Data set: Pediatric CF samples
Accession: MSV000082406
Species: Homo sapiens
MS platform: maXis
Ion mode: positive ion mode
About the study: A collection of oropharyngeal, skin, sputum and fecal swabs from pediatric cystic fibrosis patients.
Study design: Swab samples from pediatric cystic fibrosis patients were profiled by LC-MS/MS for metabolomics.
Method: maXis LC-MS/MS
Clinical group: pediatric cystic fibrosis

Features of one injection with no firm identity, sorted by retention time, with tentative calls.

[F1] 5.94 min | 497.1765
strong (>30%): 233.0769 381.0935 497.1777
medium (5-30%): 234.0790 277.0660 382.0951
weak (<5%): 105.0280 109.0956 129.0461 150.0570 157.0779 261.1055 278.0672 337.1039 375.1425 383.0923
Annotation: Ion formula probably C25H30NaO9+. This scan alone may not settle the call.
Annotated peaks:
- 497.1777 C25H30NaO9+ (precursor)
- 381.0935 C19H18NaO7+ (C6H12O2 lost)
- 375.1425 C20H23O7+ (C5H7NaO2 lost)
- 277.0660 C12H14NaO6+
- 233.0769 C11H14NaO4+

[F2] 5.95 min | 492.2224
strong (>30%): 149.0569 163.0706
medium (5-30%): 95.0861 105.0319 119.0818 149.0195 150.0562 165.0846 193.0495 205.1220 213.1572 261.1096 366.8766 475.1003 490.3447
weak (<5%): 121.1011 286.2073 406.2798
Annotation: Composition C25H34NO9+; not identified further. This scan alone may not settle the call. Some main peaks are unassigned, so the spectrum may be mixed.

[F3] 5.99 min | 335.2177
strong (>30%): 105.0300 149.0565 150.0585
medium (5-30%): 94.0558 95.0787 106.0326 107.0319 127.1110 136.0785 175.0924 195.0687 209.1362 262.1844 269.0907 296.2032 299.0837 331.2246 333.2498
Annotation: Ion formula probably C18H32NaO4+.
Annotated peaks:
- 149.0565 C7H10NaO2+ (C11H22O2 lost)
- 127.1110 C8H15O+
- 105.0300 C5H6NaO+

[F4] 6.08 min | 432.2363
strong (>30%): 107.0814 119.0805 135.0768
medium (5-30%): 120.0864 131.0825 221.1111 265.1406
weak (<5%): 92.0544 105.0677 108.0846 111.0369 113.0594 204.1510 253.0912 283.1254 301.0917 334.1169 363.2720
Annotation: Ion formula probably C24H34NO6+. Some main peaks are unassigned, so the spectrum may be mixed.

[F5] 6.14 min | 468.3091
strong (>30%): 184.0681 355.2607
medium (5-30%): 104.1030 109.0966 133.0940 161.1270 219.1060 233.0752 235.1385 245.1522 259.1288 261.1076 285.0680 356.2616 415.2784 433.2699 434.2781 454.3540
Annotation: Composition C22H47NO7P+; not identified further. This scan alone may not settle the call. Some main peaks are unassigned, so the spectrum may be mixed.

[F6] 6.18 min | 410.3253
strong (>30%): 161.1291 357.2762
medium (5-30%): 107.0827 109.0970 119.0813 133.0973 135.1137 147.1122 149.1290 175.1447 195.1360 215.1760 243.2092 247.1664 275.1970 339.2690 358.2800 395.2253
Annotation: Composition C24H44NO4+; not identified further. This scan alone may not settle the call. Some main peaks are unassigned, so the spectrum may be mixed.

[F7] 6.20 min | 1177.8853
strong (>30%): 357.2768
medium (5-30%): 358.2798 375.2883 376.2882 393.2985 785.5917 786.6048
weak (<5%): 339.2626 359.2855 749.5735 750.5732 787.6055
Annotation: Ion formula probably C71H122N2O9P+. This scan alone may not settle the call.
Annotated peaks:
- 393.2985 C24H41O4+
- 375.2883 C24H39O3+
- 357.2768 C24H37O2+

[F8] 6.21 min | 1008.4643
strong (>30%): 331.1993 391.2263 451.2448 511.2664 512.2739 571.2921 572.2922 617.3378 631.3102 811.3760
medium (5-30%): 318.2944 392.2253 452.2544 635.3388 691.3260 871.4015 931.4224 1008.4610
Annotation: Ion formula probably C46H74NO23+. Another ion of the same compound would help confirm this.
Annotated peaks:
- 1008.4610 C46H74NO23+ (precursor)
- 931.4224 C40H69NO23+•
- 871.4015 C38H65NO21+•
- 635.3388 C34H51O11+
- 631.3102 C34H47O11+
- 617.3378 C27H53O15+
- 572.2922 C24H46NO14+
- 571.2921 C25H47O14+
- 512.2739 C30H40O7+•
- 511.2664 C30H39O7+
- 452.2544 C28H36O5+•
- 451.2448 C28H35O5+
- 392.2253 C18H34NO8+
- 391.2263 C26H31O3+

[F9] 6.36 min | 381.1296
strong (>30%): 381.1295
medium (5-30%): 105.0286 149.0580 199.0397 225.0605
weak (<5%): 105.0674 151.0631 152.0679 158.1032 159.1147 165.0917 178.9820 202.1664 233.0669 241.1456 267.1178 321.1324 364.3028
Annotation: Ion formula probably C20H22NaO6+. This scan alone may not settle the call.

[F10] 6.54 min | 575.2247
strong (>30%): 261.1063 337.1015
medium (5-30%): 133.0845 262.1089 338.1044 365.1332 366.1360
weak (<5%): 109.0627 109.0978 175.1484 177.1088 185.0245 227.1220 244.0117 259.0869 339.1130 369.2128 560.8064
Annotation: Ion formula probably C31H36NaO9+.

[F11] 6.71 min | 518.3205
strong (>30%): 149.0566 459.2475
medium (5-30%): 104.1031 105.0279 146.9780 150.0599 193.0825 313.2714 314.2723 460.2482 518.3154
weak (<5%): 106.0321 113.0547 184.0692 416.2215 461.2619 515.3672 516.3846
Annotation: Likely the lipid LPC 16:0 (C24H50NO7P, [M+Na]+).
Annotated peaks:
- 518.3154 C24H50NNaO7P+ (precursor)
- 459.2475 C21H41NaO7P+ (C3H9N lost)
- 313.2714 C19H37O3+

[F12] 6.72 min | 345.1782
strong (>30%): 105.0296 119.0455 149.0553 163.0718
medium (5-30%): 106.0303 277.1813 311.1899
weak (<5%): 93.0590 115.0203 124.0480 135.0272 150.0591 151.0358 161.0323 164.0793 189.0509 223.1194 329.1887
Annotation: Ion formula probably C15H31NaO5P+. Another ion of the same compound would help confirm this.

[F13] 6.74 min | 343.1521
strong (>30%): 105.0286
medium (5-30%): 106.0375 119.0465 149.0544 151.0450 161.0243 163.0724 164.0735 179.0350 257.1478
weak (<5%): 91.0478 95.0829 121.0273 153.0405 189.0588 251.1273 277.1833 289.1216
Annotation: Ion formula probably C20H23O5+. Some main peaks are unassigned, so the spectrum may be mixed.

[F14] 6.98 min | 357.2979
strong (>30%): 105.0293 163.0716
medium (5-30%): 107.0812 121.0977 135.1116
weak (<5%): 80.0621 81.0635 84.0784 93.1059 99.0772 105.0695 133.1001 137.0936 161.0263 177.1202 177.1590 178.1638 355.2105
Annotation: Ion formula probably C21H41O4+. Another ion of the same compound would help confirm this. Some main peaks are unassigned, so the spectrum may be mixed.

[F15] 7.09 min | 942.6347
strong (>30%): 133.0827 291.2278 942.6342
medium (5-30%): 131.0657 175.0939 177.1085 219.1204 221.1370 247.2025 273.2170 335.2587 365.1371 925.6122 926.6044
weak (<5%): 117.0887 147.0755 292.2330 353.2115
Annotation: Small ions: 147.0755 C5H11N2O3+. Formula: undetermined. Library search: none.

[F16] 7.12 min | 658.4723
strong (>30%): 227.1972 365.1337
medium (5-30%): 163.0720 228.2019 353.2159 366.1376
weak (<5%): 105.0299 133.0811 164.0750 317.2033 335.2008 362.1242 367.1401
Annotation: Ion formula probably C32H68NO12+. Some main peaks are unassigned, so the spectrum may be mixed.

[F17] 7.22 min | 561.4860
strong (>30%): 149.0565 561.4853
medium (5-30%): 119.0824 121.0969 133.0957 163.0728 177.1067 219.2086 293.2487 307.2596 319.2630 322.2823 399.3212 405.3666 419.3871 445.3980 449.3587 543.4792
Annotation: Ion formula probably C36H65O4+. This scan alone may not settle the call. Some main peaks are unassigned, so the spectrum may be mixed.

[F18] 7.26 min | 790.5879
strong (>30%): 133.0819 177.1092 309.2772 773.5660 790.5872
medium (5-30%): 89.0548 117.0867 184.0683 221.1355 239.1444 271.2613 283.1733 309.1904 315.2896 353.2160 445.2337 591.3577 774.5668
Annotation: Ion formula probably C39H84NO14+. This scan alone may not settle the call.

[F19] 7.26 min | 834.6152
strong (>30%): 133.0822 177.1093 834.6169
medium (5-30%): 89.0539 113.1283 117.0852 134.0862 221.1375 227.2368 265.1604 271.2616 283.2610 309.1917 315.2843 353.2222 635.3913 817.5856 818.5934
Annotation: Ion formula probably C41H88NO15+. This scan alone may not settle the call. Some main peaks are unassigned, so the spectrum may be mixed.

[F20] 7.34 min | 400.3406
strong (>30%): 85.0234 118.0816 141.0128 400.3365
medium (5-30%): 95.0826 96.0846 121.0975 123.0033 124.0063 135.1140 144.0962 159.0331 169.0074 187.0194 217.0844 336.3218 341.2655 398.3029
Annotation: Composition C23H46NO4+; not identified further. Some main peaks are unassigned, so the spectrum may be mixed.

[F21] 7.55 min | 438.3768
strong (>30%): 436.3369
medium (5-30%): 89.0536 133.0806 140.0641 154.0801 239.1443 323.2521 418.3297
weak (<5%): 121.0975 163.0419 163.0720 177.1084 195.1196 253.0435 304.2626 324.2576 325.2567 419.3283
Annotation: Ion formula probably C23H52NO6+. This scan alone may not settle the call. Some main peaks are unassigned, so the spectrum may be mixed.

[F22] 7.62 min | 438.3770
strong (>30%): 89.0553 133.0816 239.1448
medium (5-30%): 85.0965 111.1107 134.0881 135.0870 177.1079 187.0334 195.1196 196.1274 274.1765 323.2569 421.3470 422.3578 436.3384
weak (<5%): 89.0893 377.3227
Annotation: Ion formula probably C23H52NO6+. Some main peaks are unassigned, so the spectrum may be mixed.

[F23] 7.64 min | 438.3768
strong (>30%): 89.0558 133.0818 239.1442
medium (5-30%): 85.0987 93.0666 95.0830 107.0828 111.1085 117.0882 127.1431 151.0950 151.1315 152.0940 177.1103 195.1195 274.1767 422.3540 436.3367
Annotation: Ion formula probably C23H52NO6+. Some main peaks are unassigned, so the spectrum may be mixed.

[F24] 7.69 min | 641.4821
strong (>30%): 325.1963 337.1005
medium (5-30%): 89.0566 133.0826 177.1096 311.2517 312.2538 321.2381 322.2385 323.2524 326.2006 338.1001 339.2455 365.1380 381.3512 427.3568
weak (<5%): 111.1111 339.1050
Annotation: Ion formula probably C33H69O11+. This scan alone may not settle the call.

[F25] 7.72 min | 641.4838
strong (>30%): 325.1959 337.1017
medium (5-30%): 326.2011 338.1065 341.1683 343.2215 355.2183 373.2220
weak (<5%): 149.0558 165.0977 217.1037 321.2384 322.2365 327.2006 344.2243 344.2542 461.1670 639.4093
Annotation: Ion formula probably C33H69O11+. This scan alone may not settle the call.
